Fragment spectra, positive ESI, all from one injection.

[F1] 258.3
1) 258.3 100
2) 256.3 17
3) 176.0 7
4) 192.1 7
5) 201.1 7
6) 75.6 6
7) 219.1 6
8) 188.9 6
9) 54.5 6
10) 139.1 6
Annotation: Best ion formula, uncertain: C16H36NO+. A better scan would help confirm this. Elutes at 485 s.

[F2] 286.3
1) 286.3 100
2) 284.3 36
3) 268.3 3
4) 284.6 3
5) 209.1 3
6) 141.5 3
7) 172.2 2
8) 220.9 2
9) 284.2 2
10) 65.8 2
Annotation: The ion is C18H40NO+. A better scan would help confirm this. Elutes at 554 s.

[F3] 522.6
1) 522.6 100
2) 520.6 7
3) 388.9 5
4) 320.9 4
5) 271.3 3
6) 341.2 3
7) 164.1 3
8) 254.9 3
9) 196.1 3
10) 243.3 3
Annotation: Best ion formula, uncertain: C36H76N+. A better scan would help confirm this. Elutes at 591 s.

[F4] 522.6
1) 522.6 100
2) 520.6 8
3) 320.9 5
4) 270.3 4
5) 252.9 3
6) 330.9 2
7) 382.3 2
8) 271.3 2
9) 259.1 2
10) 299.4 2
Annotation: Best ion formula, uncertain: C36H76N+. A better scan would help confirm this. Elutes at 622 s.

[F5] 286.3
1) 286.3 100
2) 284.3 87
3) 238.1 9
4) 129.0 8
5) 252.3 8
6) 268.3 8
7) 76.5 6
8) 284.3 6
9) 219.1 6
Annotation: Best ion formula, uncertain: C18H40NO+. A better scan would help confirm this. Elutes at 644 s.

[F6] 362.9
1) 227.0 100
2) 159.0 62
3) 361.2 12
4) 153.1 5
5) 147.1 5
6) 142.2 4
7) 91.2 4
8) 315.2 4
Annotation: Reads as inorganic or metal-containing ion. A better scan would help confirm this. Estimated probability 0.62. Elutes at 689 s.

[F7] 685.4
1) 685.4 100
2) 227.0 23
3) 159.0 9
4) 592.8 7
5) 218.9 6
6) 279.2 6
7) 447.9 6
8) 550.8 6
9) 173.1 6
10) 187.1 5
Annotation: Best ion formula, uncertain: C42H63NaO4P+. Another ion of the same compound would help confirm this. Elutes at 701 s.

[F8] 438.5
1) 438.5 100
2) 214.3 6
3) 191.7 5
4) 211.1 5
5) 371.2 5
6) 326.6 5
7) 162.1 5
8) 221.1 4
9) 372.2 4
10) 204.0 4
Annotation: Best ion formula, uncertain: C30H64N+. A better scan would help confirm this. Elutes at 704 s.

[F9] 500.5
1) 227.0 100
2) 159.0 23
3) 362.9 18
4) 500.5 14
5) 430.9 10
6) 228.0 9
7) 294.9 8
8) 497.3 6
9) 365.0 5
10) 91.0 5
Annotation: Reads as inorganic or metal-containing ion. A better scan would help confirm this. Estimated probability 0.59. Elutes at 723 s.

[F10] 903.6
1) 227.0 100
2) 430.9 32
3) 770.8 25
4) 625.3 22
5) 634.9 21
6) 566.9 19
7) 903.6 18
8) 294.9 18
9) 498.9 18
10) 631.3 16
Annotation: Best ion formula, uncertain: C55H75N4O7+. A better scan would help confirm this. Elutes at 727 s.

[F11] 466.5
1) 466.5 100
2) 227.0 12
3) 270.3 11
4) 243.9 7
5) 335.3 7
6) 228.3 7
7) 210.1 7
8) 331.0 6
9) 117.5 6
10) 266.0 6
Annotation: Best ion formula, uncertain: C32H68N+. A better scan would help confirm this. Elutes at 732 s.

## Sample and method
Sample origin: Cyanobacteria
Acquired on: maXis
Preparation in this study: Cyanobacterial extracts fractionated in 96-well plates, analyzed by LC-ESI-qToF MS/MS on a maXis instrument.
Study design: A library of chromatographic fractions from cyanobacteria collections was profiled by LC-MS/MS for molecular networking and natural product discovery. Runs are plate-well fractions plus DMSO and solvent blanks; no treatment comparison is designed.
Method: LC-ESI-qToF MS/MS, maXis
Project: Cyanobacteria
